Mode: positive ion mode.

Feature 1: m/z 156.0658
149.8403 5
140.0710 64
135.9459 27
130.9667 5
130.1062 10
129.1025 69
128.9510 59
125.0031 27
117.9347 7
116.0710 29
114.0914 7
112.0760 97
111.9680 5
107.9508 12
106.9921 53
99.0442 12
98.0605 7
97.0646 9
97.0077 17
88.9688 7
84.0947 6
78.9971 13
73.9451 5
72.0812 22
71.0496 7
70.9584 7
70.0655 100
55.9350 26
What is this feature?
Losses from the precursor: CO2 to 112.0760, C3H2O3 to 70.0655. Assigned ions: 112.0760 C6H10NO+, 99.0442 C5H7O2+, 98.0605 C5H8NO+, 97.0646 C6H9O+, 72.0812 C4H10N+, 70.0655 C4H8N+. Composition C7H10NO3+; not identified further. RT 36 s.

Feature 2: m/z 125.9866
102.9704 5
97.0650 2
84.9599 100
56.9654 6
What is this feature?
Probably not a sample metabolite as such: calcium adduct ion, CaC3H4NO2+. Estimated probability 0.65. RT 129 s.

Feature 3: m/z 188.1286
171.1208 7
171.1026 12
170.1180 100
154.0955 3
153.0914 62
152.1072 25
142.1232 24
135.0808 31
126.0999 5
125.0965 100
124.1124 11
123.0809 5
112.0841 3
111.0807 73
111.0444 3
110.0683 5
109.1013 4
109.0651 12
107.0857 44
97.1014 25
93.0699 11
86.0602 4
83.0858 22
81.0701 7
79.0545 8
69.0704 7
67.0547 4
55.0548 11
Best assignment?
Losses from the precursor: H2O to 170.1180, H2O + NH3 to 153.0914, 2 H2O to 152.1072, CH2O2 to 142.1232. Peaks explained: 170.1180 C9H16NO2+, 153.0914 C9H13O2+, 135.0808 C9H11O+, 125.0965 C8H13O+, 111.0807 C7H11O+, 107.0857 C8H11+. [M+H]+ of C9H17NO3; best candidate, uncertain: 9-amino-9-oxononanoic acid, NC(=O)CCCCCCCC(=O)O. Estimated probability 0.51. RT 147 s.
Possible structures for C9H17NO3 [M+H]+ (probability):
- 9-amino-9-oxononanoic acid, NC(=O)CCCCCCCC(=O)O, p=51%
- 8-amino-7-oxononanoic acid, CC(N)C(=O)CCCCCC(=O)O, p=7%
- 8-amino-2-methyl-8-oxooctanoic acid, CC(CCCCCC(N)=O)C(=O)O, p=5%
- none of these, p=37%

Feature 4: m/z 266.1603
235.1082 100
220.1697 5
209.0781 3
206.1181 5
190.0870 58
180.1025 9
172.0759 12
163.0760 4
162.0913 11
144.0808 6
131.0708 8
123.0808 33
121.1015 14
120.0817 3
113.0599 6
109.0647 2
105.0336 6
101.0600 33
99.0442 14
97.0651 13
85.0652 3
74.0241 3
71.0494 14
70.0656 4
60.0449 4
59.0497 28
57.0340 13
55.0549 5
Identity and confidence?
Likely formula C11H20O6 ([M+NH4]+, ion C11H24NO6+). A better scan would help confirm this. Estimated probability 0.86. RT 165 s.

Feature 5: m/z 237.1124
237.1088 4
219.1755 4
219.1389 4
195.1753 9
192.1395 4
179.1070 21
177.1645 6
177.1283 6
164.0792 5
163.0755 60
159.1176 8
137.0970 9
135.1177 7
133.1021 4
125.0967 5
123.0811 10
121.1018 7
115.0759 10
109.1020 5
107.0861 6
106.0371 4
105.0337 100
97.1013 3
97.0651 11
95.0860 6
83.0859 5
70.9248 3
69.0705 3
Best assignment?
Peaks explained: 179.1070 C11H15O2+, 163.0755 C10H11O2+, 105.0337 C7H5O+, 97.0651 C6H9O+. Likely formula C13H16O4 ([M+H]+, ion C13H17O4+). Likely class: Benzene and substituted derivatives. Estimated probability 0.88. RT 248 s.

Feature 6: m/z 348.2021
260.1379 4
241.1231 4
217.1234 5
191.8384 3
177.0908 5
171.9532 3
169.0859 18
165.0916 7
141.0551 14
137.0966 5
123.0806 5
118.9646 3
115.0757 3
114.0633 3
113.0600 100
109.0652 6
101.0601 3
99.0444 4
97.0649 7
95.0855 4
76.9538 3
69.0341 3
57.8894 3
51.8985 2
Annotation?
Assigned ions: 169.0859 C9H13O3+, 141.0551 C7H9O3+, 113.0600 C6H9O2+. [M+NH4]+ of C16H26O7, probably Tetraethylene glycol dimethacrylate, C=C(C)C(=O)OCCOCCOCCOCCOC(=O)C(=C)C. Estimated probability 0.72. RT 271 s.
Possible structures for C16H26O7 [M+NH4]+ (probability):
- Tetraethylene glycol dimethacrylate, C=C(C)C(=O)OCCOCCOCCOCCOC(=O)C(=C)C, p=72%
- none of these, p=28%

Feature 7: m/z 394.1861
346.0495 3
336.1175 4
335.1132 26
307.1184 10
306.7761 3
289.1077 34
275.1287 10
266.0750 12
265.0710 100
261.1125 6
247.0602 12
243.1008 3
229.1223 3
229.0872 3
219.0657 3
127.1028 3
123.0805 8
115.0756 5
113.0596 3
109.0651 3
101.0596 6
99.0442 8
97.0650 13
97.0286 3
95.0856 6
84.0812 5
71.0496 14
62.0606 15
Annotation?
Losses from the precursor: C3H9N to 335.1132. Fragments: 289.1077 C16H17O5+, 265.0710 C13H13O6+. Best ion formula, uncertain: C20H28NO7+. Estimated probability 0.69. RT 285 s.

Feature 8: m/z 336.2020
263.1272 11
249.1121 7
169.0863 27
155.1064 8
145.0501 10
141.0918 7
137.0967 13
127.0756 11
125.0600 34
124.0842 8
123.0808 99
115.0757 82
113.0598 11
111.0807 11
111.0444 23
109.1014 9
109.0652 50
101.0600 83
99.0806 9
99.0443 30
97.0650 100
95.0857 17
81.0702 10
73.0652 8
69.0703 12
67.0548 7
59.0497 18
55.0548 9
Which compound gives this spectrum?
Peaks explained: 115.0757 C6H11O2+, 101.0600 C5H9O2+, 97.0650 C6H9O+. Likely formula C15H26O7 ([M+NH4]+, ion C15H30NO7+). Estimated probability 0.88. RT 296 s.

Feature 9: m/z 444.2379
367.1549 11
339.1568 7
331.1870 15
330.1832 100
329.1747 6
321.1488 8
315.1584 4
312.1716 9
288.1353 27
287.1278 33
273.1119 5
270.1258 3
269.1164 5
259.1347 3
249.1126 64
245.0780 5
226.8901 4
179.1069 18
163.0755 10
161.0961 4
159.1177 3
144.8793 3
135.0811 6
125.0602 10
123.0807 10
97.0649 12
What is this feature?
Best ion formula, uncertain: C25H34NO6+. A better scan would help confirm this. Estimated probability 0.73. RT 301 s.

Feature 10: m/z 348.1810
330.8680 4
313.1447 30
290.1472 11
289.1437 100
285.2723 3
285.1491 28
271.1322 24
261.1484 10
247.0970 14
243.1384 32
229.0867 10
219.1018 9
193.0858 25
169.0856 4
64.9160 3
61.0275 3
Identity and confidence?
Losses from the precursor: H2O + NH3 to 313.1447. Assigned ions: 313.1447 C19H21O4+, 289.1437 C17H21O4+, 285.1491 C18H21O3+, 247.0970 C14H15O4+, 243.1384 C16H19O2+, 193.0858 C11H13O3+. Likely formula C19H22O5 ([M+NH4]+, ion C19H26NO5+). Estimated probability 0.87. RT 308 s.

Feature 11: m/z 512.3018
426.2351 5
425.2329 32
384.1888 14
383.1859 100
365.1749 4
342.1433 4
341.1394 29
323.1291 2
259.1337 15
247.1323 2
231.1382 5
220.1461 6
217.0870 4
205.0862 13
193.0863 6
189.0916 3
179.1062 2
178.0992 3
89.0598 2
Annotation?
Likely formula C30H38O6 ([M+NH4]+, ion C30H42NO6+). A better scan would help confirm this. Estimated probability 0.84. RT 314 s.

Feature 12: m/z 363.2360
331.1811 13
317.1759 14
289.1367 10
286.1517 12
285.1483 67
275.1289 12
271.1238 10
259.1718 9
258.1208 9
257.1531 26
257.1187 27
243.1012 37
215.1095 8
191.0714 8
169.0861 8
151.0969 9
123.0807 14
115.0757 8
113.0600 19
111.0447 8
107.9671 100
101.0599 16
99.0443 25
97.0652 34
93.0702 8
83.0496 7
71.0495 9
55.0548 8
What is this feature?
Fragments with one fitting formula: 113.0600 C6H9O2+, 99.0443 C5H7O2+, 97.0652 C6H9O+. Formula: undetermined. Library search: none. RT 320 s.

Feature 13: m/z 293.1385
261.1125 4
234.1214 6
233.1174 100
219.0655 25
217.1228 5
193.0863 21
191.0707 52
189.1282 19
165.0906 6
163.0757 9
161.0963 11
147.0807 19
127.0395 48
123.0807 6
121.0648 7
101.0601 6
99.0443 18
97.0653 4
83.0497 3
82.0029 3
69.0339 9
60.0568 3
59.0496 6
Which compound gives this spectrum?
Losses from the precursor: C2H4O2 to 233.1174, C5H8O4 to 161.0963, C6H10O4 to 147.0807. Peaks explained: 233.1174 C14H17O3+, 219.0655 C12H11O4+, 191.0707 C11H11O3+, 127.0395 C6H7O3+. Best ion formula, uncertain: C16H21O5+. Estimated probability 0.78. RT 327 s.

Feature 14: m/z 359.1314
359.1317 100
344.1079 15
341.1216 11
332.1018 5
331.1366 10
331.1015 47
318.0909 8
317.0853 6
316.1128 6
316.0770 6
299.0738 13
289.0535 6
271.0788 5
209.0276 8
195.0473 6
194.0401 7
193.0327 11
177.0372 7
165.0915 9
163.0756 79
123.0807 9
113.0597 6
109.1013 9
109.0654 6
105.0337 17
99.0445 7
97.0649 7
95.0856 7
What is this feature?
Losses from the precursor: H2O to 341.1216, CO to 331.1366, C2H4 to 331.1015. Peaks explained: 341.1216 C20H21O3S+, 331.1015 C18H19O4S+, 299.0738 C17H15O3S+, 193.0327 C10H9O2S+, 163.0756 C10H11O2+, 105.0337 C7H5O+. Best ion formula, uncertain: C20H23O4S+. Estimated probability 0.69. RT 368 s.

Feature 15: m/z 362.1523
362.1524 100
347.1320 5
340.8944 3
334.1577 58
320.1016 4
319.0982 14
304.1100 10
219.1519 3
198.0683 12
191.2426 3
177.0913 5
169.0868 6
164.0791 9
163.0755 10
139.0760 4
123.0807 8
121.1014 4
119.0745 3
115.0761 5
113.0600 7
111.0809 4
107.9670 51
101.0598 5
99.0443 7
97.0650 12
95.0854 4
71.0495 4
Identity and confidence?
Losses from the precursor: CO to 334.1577. Fragments with one fitting formula: 113.0600 C6H9O2+, 99.0443 C5H7O2+, 97.0650 C6H9O+. Formula: undetermined. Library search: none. RT 377 s.

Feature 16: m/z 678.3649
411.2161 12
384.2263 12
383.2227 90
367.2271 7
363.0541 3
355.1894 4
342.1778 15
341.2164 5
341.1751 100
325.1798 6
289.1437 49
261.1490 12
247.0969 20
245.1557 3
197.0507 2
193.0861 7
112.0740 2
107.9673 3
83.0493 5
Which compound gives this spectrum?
Assigned ions: 383.2227 C24H31O4+, 341.1751 C21H25O4+, 289.1437 C17H21O4+. Best ion formula, uncertain: C39H52NO9+. Estimated probability 0.55. RT 409 s.

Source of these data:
Organism or sample type: Homo sapiens
Mass spectrometer: Q Exactive
Sample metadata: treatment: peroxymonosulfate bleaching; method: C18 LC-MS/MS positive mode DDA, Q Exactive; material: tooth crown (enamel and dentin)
Study: phase 3 300 human teeth samples
